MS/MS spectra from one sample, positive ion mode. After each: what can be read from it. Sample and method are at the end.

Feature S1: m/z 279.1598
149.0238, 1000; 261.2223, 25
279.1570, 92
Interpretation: Tentatively Dibutyl phthalate, CCCCOC(=O)c1ccccc1C(=O)OCCCC or a related isomer (C16H22O4, [M+H]+). Likely class: Benzene and substituted derivatives. RT = 7.5 min.
Possible structures for C16H22O4 [M+H]+ (probability): Dibutyl phthalate, CCCCOC(=O)c1ccccc1C(=O)OCCCC, p=0.52; Diisobutyl phthalate, CC(C)COC(=O)c1ccccc1C(=O)OCC(C)C, p=0.07; MEHP, CCCCC(CC)COC(=O)c1ccccc1C(=O)O, p=0.05; not listed, p=0.36
Peak formulas, by exact mass: m/z 279.1570 C16H23O4+ precursor; m/z 149.0238 C8H5O3+ loss of C8H18O

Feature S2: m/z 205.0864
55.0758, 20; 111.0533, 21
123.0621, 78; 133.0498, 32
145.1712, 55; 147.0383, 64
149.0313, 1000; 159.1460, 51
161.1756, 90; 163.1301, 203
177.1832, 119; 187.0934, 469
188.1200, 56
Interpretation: Best ion formula, uncertain: C12H13O3+. A better scan would help confirm this. Some main peaks are unassigned, so the spectrum may be mixed. RT = 7.6 min

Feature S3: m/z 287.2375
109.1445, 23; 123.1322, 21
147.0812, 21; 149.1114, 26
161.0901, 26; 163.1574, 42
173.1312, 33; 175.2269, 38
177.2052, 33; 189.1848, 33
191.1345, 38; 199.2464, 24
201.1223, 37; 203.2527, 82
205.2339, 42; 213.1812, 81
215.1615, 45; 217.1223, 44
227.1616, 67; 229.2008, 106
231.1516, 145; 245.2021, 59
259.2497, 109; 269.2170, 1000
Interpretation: The ion is C20H31O+. A better scan would help confirm this. Some main peaks are unassigned, so the spectrum may be mixed. RT = 7.2 min

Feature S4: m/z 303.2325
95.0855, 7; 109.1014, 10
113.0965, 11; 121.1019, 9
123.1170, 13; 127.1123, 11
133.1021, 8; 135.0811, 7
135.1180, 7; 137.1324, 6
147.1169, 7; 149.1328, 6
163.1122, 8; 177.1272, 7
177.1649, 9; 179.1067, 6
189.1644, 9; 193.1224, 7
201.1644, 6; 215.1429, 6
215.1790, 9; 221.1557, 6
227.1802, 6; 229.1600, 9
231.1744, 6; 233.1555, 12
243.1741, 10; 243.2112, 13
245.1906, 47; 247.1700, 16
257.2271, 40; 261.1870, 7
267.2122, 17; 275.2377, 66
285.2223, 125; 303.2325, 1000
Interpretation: The ion is C20H31O2+. A better scan would help confirm this. RT = 7.1 min.
Peak formulas, by exact mass: m/z 303.2325 C20H31O2+ precursor; m/z 285.2223 C20H29O+ loss of H2O; m/z 275.2377 C19H31O+ loss of CO; m/z 267.2122 C20H27+ loss of 2 H2O; m/z 257.2271 C19H29+ loss of CH2O2; m/z 247.1700 C16H23O2+ loss of C4H8; m/z 245.1906 C17H25O+ loss of C3H6O; m/z 243.2112 C18H27+ loss of C2H4O2; m/z 243.1741 C17H23O+ loss of C3H8O; m/z 231.1744 C16H23O+ loss of C4H8O; m/z 229.1600 C16H21O+ loss of C4H10O; m/z 227.1802 C17H23+ loss of C3H8O2; m/z 215.1429 C15H19O+ loss of C5H12O; m/z 201.1644 C15H21+ loss of C5H10O2; m/z 193.1224 C12H17O2+ loss of C8H14; m/z 189.1644 C14H21+ loss of C6H10O2; m/z 179.1067 C11H15O2+ loss of C9H16; m/z 177.1649 C13H21+ loss of C7H10O2; m/z 177.1272 C12H17O+ loss of C8H14O; m/z 163.1122 C11H15O+ loss of C9H16O; m/z 149.1328 C11H17+ loss of C9H14O2; m/z 147.1169 C11H15+ loss of C9H16O2; m/z 137.1324 C10H17+ loss of C10H14O2; m/z 135.1180 C10H15+ loss of C10H16O2; m/z 135.0811 C9H11O+ loss of C11H20O; m/z 133.1021 C10H13+ loss of C10H18O2; m/z 127.1123 C8H15O+ loss of C12H16O; m/z 123.1170 C9H15+ loss of C11H16O2; m/z 121.1019 C9H13+ loss of C11H18O2; m/z 113.0965 C7H13O+ loss of C13H18O; m/z 109.1014 C8H13+ loss of C12H18O2; m/z 95.0855 C7H11+

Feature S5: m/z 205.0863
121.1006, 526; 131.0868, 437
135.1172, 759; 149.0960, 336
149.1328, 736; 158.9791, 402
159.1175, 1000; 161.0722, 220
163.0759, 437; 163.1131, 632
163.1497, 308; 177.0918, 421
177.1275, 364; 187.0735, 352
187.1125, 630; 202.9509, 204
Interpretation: Best ion formula, uncertain: C12H13O3+. A better scan would help confirm this. RT = 7.2 min

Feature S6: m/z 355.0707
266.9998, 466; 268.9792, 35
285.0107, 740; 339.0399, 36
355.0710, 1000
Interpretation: Likely siloxane background ion. RT = 7.4 min

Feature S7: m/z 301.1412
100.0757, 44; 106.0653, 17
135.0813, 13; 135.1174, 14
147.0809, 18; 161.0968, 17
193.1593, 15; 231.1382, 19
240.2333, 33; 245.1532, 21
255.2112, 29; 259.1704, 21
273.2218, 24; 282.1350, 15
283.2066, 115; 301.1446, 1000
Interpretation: The ion is C16H22NaO4+. Another ion of the same compound would help confirm this. RT = 7.0 min

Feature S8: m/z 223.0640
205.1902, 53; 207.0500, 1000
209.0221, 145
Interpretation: Likely siloxane background ion. A better scan would help confirm this. RT = 7.3 min

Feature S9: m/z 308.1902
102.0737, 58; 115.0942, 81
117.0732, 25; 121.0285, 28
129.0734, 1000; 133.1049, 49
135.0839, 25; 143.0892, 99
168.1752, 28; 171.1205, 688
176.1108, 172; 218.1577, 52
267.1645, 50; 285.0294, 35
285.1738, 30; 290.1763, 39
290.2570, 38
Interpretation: Ranked ion formulas (unconfirmed): C14H30NO4S+, score 0.73. The first would be C14H29NO4S as [M+H]+. If C14H30NO4S+: fragment formulas: 218.1577 C11H24NOS+, 176.1108 C8H18NOS+, 171.1205 C10H19S+, 143.0892 C8H15S+, 133.1049 C7H17S+, 129.0734 C7H13S+. RT = 7.2 min

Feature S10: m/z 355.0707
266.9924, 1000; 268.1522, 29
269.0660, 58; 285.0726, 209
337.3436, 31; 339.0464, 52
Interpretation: Likely siloxane background ion. A better scan would help confirm this. RT = 7.4 min

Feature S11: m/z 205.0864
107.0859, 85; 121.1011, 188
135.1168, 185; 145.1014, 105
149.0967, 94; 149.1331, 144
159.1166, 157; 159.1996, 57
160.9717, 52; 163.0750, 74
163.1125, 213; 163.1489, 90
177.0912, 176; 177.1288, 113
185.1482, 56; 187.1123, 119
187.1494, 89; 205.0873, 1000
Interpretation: Best ion formula, uncertain: C12H13O3+. A better scan would help confirm this. RT = 7.6 min

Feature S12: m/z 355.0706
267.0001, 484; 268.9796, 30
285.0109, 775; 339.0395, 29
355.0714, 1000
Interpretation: Likely siloxane background ion. RT = 7.3 min

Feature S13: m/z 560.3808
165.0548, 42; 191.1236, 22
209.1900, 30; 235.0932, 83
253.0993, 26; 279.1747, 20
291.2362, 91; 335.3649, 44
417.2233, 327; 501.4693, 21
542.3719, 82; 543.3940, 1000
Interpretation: Best ion formula, uncertain: C29H54NO9+. A better scan would help confirm this. Some main peaks are unassigned, so the spectrum may be mixed. RT = 7.1 min

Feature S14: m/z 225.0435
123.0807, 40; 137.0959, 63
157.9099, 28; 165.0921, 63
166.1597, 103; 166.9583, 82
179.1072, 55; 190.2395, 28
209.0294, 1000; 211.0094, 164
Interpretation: Unassigned. RT = 7.5 min

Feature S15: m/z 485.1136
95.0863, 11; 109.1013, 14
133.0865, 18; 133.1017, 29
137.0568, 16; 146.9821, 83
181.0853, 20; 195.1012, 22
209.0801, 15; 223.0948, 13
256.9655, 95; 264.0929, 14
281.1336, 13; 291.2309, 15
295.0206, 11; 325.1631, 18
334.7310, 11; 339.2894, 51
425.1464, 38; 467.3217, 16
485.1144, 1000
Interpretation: Small ions: 133.1017 C10H13+, 133.0865 C6H13O3+, 109.1013 C8H13+, 95.0863 C7H11+. Commonly read as 133.0865 (polyethylene glycol unit), though other structures fit. RT = 7.6 min

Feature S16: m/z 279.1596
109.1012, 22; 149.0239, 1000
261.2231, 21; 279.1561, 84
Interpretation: Tentatively Dibutyl phthalate, CCCCOC(=O)c1ccccc1C(=O)OCCCC or a related isomer (C16H22O4, [M+H]+). Likely class: Benzene and substituted derivatives. RT = 7.7 min.
Possible structures for C16H22O4 [M+H]+ (probability): Dibutyl phthalate, CCCCOC(=O)c1ccccc1C(=O)OCCCC, p=0.52; Diisobutyl phthalate, CC(C)COC(=O)c1ccccc1C(=O)OCC(C)C, p=0.07; MEHP, CCCCC(CC)COC(=O)c1ccccc1C(=O)O, p=0.05; not listed, p=0.36
Peak formulas, by exact mass: m/z 149.0239 C8H5O3+ loss of C8H18O

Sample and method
Sample origin: Homo sapiens
Instrument: LTQ Velos ETD
Preparation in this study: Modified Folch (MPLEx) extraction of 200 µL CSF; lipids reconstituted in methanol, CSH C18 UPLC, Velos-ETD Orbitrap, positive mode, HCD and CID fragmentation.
Material: cerebrospinal fluid
Clinical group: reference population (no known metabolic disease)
Method: lipidomics LC-MS/MS positive mode
Project: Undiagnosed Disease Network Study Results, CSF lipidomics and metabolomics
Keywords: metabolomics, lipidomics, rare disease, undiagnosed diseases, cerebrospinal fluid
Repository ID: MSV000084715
